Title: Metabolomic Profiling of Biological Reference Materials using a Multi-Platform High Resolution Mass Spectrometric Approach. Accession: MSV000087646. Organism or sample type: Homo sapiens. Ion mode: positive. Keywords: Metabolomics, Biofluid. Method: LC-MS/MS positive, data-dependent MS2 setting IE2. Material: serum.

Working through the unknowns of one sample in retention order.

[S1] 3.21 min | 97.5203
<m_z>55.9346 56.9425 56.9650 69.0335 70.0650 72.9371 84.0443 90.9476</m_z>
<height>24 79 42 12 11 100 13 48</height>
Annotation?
No confident formula. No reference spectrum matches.

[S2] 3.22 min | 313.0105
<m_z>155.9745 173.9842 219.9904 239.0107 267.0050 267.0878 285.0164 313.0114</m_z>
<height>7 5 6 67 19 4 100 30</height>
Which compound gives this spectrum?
Precursor loses CO to 285.0164, CH2O2 to 267.0050, C2H2O3 to 239.0107. No confident formula. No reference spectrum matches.

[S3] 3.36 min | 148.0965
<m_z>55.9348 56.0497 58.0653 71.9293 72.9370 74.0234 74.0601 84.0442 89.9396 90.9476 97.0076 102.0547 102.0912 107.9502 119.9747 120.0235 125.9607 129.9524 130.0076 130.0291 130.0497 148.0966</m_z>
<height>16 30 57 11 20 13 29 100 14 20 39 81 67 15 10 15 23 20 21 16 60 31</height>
<label>"" "C3H6N+ (C3H8O3 lost)" "C3H8N+ (C3H6O3 lost)" "" "" "C2H4NO2+ (C4H10O lost)" "C3H8NO+ (C3H6O2 lost)" "C4H6NO+ (C2H8O2 lost)" "" "" "" "C4H8NO2+ (C2H6O lost)" "C5H12NO+ (CH2O2 lost)" "" "" "" "" "" "" "" "" "C6H14NO3+ precursor"</label>
Best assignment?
Ion formula C6H14NO3+; adduct and structure open. A better scan would help confirm this. Confidence 0.98.

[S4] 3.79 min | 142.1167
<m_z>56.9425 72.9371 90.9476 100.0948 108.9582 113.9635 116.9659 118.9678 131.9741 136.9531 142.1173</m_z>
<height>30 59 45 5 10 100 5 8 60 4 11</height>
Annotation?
Tentative composition C6H13N4+. The selected precursor is its M+1 isotope peak.

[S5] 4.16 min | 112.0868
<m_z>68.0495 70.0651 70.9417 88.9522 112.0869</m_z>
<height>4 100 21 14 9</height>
<label>"C4H6N+ (CH4N2 lost)" "C4H8N+ (CH2N2 lost)" "" "" "C5H10N3+ precursor"</label>
Which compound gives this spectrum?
Likely formula C5H9N3 ([M+H]+, ion C5H10N3+). Confidence 0.73.
Structure candidates for C5H9N3 [M+H]+, most likely first: 2,5-dihydropyrrole-1-carboximidamide, N=C(N)N1CC=CC1: 0.23 | pyrrolidin-2-ylcyanamide, N#CNC1CCCN1: 0.23 | none of these: 0.54

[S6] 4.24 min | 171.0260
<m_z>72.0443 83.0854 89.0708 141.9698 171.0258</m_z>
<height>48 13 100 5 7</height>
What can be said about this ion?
Tentative composition C5H8NaO5+. Another ion of the same compound would help confirm this.

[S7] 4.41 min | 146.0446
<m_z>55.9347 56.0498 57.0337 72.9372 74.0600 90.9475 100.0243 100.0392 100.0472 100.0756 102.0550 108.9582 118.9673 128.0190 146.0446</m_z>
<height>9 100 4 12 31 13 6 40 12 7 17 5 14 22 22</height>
<label>"" "C3H6N+ (C2H2O4 lost)" "C3H5O+ (C2H3NO3 lost)" "" "C3H8NO+ (C2O3 lost)" "" "" "C4H6NO2+ (CH2O2 lost)" "" "" "C4H8NO2+ (CO2 lost)" "" "" "" "C5H8NO4+ precursor"</label>
What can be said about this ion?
Likely formula C5H7NO4 ([M+H]+, ion C5H8NO4+). Confidence 0.79.
Structure candidates for C5H7NO4 [M+H]+, most likely first: 5-methyl-2-oxo-1,3-oxazolidine-4-carboxylic acid, CC1OC(=O)NC1C(=O)O: 0.15 | [(2S,3R)-2-methyl-4-oxooxetan-3-yl]carbamic acid, CC1OC(=O)C1NC(=O)O: 0.07 | 2-oxo-1,3-oxazinane-4-carboxylic acid, O=C1NC(C(=O)O)CCO1: 0.06 | none of these: 0.72

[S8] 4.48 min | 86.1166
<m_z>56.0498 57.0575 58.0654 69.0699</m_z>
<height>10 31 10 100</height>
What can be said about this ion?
No confident formula. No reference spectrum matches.

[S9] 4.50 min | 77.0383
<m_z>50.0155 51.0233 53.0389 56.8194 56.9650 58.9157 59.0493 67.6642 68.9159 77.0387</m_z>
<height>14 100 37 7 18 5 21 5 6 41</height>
<label>"C4H2+•" "C4H3+ (C2H2 lost)" "" "" "" "" "" "" "" "C6H5+ precursor"</label>
Identity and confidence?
Tentative composition C6H5+. Confidence 0.67.
Structure candidates for C6H6O [M+H-H2O]+, most likely first: Phenol, Oc1ccccc1: 0.38 | none of these: 0.62

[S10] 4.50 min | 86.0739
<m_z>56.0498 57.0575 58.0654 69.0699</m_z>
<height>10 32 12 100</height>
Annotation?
Low-mass fragments fit 69.0699 C5H9+. No confident formula. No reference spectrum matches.

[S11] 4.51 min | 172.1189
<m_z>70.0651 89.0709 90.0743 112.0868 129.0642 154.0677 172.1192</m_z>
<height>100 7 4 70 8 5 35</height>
<label>"C4H8N+" "C3H9N2O+ (C3H5N3 lost)" "" "C5H10N3+ (CH4N2O lost)" "" "" "C6H14N5O+ precursor"</label>
What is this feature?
Likely formula C6H13N5O ([M+H]+, ion C6H14N5O+). Confidence 0.85.

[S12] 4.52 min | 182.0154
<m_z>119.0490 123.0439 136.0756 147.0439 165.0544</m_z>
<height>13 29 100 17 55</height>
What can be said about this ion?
No confident formula. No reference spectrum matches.

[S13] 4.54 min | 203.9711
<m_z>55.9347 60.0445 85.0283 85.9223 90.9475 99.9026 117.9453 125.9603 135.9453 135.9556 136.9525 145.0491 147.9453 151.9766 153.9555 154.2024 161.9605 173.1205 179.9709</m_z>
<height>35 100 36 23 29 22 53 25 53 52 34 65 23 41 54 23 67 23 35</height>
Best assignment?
Likely inorganic or metal-containing ion. Confidence 0.80.

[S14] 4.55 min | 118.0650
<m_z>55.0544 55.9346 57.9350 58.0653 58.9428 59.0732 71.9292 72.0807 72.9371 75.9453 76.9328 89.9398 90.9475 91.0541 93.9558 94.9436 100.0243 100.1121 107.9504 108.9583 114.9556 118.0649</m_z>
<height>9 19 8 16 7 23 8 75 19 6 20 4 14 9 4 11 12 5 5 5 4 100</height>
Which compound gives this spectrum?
Ion formula C8H8N+; adduct and structure open. A better scan would help confirm this.

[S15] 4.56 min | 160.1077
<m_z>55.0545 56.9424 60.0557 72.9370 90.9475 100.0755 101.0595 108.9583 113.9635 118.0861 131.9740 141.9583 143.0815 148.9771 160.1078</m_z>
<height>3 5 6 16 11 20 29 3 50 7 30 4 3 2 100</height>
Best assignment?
Likely formula C6H13N3O2 ([M+H]+, ion C6H14N3O2+).

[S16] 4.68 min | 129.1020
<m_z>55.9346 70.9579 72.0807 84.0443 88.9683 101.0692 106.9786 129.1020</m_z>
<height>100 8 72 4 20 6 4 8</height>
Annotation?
Likely formula C6H12N2O ([M+H]+, ion C6H13N2O+).

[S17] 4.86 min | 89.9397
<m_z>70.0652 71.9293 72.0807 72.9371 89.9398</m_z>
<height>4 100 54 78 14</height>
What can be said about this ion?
Likely inorganic or metal-containing ion. Confidence 0.80.

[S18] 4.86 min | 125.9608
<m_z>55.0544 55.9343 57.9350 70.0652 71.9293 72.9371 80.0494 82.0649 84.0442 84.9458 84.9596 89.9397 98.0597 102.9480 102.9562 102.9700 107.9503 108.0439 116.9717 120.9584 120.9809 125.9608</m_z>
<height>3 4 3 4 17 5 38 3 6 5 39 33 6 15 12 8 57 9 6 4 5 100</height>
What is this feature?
Likely inorganic or metal-containing ion. Confidence 0.80.

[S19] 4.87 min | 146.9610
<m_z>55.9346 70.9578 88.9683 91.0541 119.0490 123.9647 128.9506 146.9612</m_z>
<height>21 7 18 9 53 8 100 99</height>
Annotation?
Likely inorganic or metal-containing ion. Confidence 0.80.

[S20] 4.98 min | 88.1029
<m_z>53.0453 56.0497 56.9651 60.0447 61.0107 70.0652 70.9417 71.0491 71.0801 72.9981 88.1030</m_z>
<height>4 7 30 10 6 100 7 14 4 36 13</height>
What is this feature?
No confident formula. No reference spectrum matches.

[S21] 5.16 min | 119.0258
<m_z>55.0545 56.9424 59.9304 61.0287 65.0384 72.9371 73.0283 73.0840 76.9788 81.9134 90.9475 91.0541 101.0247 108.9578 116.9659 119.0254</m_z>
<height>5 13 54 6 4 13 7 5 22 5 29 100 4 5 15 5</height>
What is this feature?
Likely inorganic or metal-containing ion. Confidence 0.80.

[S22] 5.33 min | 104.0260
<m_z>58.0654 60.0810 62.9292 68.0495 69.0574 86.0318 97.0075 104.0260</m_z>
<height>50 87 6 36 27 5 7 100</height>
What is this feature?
Precursor loses HCl to 68.0495. Low-mass fragments fit 68.0495 C4H6N+. No confident formula. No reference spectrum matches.
